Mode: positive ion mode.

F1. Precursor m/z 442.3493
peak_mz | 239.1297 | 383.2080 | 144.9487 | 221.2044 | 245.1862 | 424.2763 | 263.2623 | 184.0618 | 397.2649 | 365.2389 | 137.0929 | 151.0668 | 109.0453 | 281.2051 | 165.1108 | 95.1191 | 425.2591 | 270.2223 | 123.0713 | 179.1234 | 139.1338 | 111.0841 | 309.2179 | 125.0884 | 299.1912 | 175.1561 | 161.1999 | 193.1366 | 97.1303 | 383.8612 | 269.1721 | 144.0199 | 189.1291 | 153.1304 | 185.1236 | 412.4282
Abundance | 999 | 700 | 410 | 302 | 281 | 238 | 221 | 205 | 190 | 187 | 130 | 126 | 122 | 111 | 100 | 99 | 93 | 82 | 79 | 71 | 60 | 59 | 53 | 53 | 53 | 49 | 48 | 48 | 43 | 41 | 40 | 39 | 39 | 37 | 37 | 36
Best ion formula, uncertain: C25H48NO5+. RT = 15.0 min

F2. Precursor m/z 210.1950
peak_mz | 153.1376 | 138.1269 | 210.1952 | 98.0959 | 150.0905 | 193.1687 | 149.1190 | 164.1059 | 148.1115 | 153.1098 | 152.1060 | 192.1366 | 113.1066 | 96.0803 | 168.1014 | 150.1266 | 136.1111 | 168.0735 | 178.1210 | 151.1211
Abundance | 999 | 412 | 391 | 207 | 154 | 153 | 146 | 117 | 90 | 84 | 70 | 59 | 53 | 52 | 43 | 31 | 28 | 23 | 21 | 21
Losses from the precursor: NH3 to 193.1687. Ion C12H24N3+, likely [M+H]+ of C12H23N3; structure open. Confidence 0.84. RT = 14.7 min

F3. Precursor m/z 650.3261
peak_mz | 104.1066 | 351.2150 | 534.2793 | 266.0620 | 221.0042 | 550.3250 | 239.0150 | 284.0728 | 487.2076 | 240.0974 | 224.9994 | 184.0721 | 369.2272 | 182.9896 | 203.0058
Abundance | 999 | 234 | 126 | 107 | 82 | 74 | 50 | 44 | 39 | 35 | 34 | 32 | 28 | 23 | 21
Small ions: 104.1066 C5H14NO+. Ranked ion formulas (unconfirmed): C30H53NO12P+ 0.31. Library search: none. RT = 14.7 min

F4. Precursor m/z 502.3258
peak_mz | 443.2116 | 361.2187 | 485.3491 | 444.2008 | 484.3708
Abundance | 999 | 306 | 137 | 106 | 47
Best ion formula, uncertain: C26H49NO6P+. A better scan would help confirm this. RT = 15.1 min

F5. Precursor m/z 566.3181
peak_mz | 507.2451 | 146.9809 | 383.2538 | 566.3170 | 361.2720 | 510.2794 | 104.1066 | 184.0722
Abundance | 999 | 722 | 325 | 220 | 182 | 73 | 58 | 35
Losses from the precursor: C3H9N to 507.2451. Ion C28H50NNaO7P+, likely [M+Na]+ of C28H50NO7P; structure open. Confidence 0.92. RT = 14.9 min

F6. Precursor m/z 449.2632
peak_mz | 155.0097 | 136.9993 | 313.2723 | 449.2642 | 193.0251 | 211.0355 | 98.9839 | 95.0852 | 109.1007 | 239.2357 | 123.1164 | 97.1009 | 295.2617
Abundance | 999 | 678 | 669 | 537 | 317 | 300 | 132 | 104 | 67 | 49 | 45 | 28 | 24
Small ions: 109.1007 C8H13+, 95.0852 C7H11+. Ranked ion formulas (unconfirmed): C22H42O7P+ 0.52. If right, neutral C22H41O7P, [M+H]+. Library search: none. RT = 15.2 min

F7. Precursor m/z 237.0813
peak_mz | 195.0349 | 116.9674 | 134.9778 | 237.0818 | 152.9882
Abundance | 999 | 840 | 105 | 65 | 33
Likely calcium adduct ion: CaC8H21O3S+. Confidence 0.93. RT = 15.2 min

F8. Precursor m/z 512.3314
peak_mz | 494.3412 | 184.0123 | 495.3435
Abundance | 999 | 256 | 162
The ion is C24H51NO8P+. A better scan would help confirm this. Some main peaks are unassigned, so the spectrum may be mixed. RT = 14.6 min

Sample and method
Source: Mus musculus
Preparation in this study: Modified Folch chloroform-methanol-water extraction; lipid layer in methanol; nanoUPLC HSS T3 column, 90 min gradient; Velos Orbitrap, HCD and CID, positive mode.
Run details: method: LC-MS/MS lipidomics, HSS T3 column, Velos Orbitrap, positive mode; strain: C57BL/6J; material: lung
Project: Lipidomics reveals dramatic lipid compositional changes in the maturing postnatal lung
